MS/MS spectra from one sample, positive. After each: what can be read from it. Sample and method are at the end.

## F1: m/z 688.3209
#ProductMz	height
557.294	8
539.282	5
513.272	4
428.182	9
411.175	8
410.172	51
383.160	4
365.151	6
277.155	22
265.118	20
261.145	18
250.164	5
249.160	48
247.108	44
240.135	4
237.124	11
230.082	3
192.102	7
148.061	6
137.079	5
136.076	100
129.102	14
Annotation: Formula candidates: C36H47N3NaO9+ 0.51. The first would be C36H47N3O9 as [M+Na]+. If C36H47N3NaO9+: peaks explained: 277.155 C15H21N2O3+, 265.118 C13H17N2O4+, 261.145 C11H21N2O5+, 249.160 C14H21N2O2+, 247.108 C13H15N2O3+, 237.124 C12H17N2O3+, 192.102 C11H14NO2+, 148.061 C5H10NO4+, 136.076 C8H10NO+, 129.102 C6H13N2O+. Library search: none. Elutes at 2.5 min.

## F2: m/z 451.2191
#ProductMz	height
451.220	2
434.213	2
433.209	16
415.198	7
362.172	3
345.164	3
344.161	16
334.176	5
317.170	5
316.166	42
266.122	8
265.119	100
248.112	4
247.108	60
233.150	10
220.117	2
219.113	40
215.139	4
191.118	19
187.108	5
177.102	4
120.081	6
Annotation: Ion formula probably C21H31N4O7+. (p = 0.84). Elutes at 2.4 min.
Assigned peaks: 120.081 C8H10N+ | 187.108 C8H15N2O3+ | 191.118 C11H15N2O+ | 219.113 C12H15N2O2+ | 233.150 C10H21N2O4+ | 247.108 C13H15N2O3+ | 265.119 C13H17N2O4+ | 316.166 C17H22N3O3+ | 334.176 C17H24N3O4+ | 344.161 C18H22N3O4+ | 415.198 C21H27N4O5+ loss of 2 H2O | 433.209 C21H29N4O6+ loss of H2O | 451.220 C21H31N4O7+ precursor

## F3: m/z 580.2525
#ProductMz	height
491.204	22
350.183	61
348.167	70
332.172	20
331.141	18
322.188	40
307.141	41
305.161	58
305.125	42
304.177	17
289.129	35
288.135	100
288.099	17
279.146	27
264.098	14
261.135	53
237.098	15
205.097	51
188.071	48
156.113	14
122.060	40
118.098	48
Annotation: Small ions: 156.113 C7H14N3O+, 122.060 C7H8NO+, 118.098 C4H12N3O+. No formula scored well. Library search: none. Elutes at 2.5 min.

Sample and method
Sample origin: Tumebacillus sp. BK434
Mass spectrometer: Q Exactive
Run details: extract: methanol-water (1:1); method: C18 reverse phase, positive mode, Q Exactive; strain: Tumebacillus sp. BK434; medium: R2A; material: culture supernatant
Study: Populus trees 153 microbial isolates
Repository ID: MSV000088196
